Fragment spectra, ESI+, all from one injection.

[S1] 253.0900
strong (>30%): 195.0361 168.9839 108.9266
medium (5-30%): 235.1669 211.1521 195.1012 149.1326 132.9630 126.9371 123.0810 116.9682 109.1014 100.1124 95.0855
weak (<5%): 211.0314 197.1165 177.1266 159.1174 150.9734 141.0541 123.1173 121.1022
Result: Small ions: 149.1326 C11H17+, 123.0810 C8H11O+, 109.1014 C8H13+, 95.0855 C7H11+. Observed at 34.5 min.

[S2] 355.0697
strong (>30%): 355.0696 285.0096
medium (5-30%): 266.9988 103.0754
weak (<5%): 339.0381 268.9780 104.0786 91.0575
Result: Reads as siloxane background ion. (p = 0.95). Observed at 34.7 min.

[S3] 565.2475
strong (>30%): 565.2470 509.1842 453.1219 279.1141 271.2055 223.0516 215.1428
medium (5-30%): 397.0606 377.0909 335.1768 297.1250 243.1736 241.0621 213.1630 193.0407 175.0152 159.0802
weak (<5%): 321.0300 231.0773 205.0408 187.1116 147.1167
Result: Tentative composition C29H43O7P2+. (p = 0.58). Observed at 33.5 min.
Fragment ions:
565.2470 C29H43O7P2+ precursor
509.1842 C25H35O7P2+
453.1219 C21H27O7P2+
397.0606 C17H19O7P2+
377.0909 C15H23O7P2+
335.1768 C19H28O3P+
321.0300 C11H15O7P2+
297.1250 C15H22O4P+
279.1141 C15H20O3P+
271.2055 C19H27O+
243.1736 C17H23O+
241.0621 C11H14O4P+
223.0516 C11H12O3P+
215.1428 C15H19O+
213.1630 C16H21+
175.0152 C6H8O4P+
159.0802 C11H11O+
147.1167 C11H15+

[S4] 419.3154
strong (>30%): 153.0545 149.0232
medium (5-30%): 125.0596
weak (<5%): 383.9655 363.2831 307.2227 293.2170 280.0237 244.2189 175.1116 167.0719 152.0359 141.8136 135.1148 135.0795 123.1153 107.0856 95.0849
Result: Tentative composition C26H43O4+. Class: Benzene and substituted derivatives. (p = 0.76). Observed at 34.1 min.
Fragment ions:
153.0545 C8H9O3+
149.0232 C8H5O3+
125.0596 C7H9O2+

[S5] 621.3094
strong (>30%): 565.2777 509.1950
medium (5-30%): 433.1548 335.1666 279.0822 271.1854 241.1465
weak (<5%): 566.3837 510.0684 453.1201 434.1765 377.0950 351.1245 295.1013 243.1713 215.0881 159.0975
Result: The ion is C33H51O7P2+. A better scan would help confirm this. Some main peaks are unassigned, so the spectrum may be mixed. Observed at 34.3 min.

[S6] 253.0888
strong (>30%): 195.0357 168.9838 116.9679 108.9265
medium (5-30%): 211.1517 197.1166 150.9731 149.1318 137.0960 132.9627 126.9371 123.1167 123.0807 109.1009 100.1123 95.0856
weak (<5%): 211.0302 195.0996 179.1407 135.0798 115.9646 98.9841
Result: Small ions: 149.1318 C11H17+, 123.1167 C9H15+, 123.0807 C8H11O+, 109.1009 C8H13+, 95.0856 C7H11+. Observed at 36.6 min.

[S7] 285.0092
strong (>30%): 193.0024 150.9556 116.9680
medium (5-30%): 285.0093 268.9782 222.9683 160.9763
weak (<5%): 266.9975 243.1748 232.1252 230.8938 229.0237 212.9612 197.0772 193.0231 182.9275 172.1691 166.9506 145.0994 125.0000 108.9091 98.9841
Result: Reads as inorganic or metal-containing ion. (p = 0.80). Observed at 35.0 min.

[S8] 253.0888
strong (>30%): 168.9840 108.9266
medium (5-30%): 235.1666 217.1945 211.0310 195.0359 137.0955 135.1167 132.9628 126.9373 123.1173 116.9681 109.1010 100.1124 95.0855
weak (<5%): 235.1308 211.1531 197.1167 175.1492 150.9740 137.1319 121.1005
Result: Small ions: 135.1167 C10H15+, 123.1173 C9H15+, 109.1010 C8H13+, 95.0855 C7H11+. Observed at 35.6 min.

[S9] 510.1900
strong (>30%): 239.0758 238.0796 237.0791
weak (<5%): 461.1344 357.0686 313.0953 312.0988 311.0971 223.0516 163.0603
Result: Ranked ion formulas (unconfirmed): C23H32N3O8S+ (score 0.12, explains 94%). Observed at 34.9 min.

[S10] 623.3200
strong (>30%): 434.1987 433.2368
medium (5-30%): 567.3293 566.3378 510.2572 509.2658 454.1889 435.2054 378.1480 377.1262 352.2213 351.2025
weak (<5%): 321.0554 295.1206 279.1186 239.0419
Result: Tentative composition C33H51O7P2+. What was isolated is the M+2 isotope of that ion. (p = 0.63). Observed at 33.4 min.

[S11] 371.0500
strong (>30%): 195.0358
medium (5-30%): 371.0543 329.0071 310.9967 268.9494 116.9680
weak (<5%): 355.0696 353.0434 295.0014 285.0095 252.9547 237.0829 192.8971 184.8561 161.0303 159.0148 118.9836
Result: Ranked ion formulas (unconfirmed): C15H16O9P+ (score 0.31, explains 59%). Observed at 36.6 min.

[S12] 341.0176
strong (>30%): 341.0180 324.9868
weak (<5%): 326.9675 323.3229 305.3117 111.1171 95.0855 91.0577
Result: Ranked ion formulas (unconfirmed): C14H14ClN2O2S2+ (score 0.38, explains 69%). Observed at 34.7 min.

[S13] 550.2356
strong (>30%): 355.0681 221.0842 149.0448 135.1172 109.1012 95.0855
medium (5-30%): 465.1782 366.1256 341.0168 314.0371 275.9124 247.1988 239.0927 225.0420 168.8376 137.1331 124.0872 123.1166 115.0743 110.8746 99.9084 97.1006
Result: Reads as siloxane background ion. A better scan would help confirm this. (p = 0.93). Observed at 35.7 min.

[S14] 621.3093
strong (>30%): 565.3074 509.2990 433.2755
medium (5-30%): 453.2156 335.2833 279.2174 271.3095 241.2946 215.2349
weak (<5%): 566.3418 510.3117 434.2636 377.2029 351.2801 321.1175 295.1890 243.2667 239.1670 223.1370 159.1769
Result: The ion is C33H51O7P2+. A better scan would help confirm this. Observed at 33.3 min.

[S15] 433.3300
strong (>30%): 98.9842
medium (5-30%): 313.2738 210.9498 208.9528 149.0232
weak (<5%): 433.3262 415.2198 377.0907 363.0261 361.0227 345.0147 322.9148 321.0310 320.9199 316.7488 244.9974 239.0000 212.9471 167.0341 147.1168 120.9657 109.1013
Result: Tentative composition C27H45O4+. Some main peaks are unassigned, so the spectrum may be mixed. Observed at 36.8 min.

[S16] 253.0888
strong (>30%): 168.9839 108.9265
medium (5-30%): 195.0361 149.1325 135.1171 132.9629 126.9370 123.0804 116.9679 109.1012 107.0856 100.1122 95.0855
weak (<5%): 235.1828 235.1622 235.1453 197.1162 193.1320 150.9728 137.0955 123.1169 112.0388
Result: Small ions: 149.1325 C11H17+, 135.1171 C10H15+, 109.1012 C8H13+, 107.0856 C8H11+, 95.0855 C7H11+. Observed at 37.6 min.

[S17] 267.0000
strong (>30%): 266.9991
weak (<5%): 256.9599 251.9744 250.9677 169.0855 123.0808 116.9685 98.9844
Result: Reads as inorganic or metal-containing ion. A better scan would help confirm this. (p = 0.78). Observed at 34.9 min.

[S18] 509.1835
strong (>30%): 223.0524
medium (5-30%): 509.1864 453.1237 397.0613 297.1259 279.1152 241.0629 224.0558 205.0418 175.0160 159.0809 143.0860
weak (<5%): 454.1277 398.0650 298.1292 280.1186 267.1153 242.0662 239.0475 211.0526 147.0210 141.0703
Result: Reads as metal adduct ion. (p = 0.66). Observed at 33.6 min.

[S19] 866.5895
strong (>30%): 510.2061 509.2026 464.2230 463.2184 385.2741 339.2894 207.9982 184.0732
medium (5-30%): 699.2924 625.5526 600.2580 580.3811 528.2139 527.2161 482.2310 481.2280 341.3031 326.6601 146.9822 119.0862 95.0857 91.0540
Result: A weak lead: PS 42:5, C48H84NO10P, [M+H]+. (p = 0.57). Observed at 37.9 min.
Fragment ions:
625.5526 C42H73O3+
528.2139 C25H37O10P+•
482.2310 C24H37NO7P+
385.2741 C25H37O3+
339.2894 C21H39O3+
184.0732 C5H15NO4P+
119.0862 C9H11+
95.0857 C7H11+
91.0540 C7H7+

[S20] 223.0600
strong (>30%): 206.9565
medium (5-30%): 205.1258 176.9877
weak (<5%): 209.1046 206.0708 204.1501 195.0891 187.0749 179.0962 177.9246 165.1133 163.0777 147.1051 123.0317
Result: Reads as siloxane background ion. A better scan would help confirm this. (p = 0.93). Observed at 35.2 min.

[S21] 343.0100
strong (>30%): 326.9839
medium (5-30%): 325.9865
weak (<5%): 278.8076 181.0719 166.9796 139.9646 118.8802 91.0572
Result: Reads as inorganic or metal-containing ion. (p = 0.80). Observed at 35.2 min.

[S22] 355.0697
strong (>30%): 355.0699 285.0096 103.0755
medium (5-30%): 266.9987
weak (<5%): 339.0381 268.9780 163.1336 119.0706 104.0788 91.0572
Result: Reads as siloxane background ion. (p = 0.95). Observed at 35.9 min.

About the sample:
Organism: Mus musculus
MS platform: LTQ Orbitrap Velos
Time: 2 days
Method: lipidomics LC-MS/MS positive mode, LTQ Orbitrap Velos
Material: lung
Data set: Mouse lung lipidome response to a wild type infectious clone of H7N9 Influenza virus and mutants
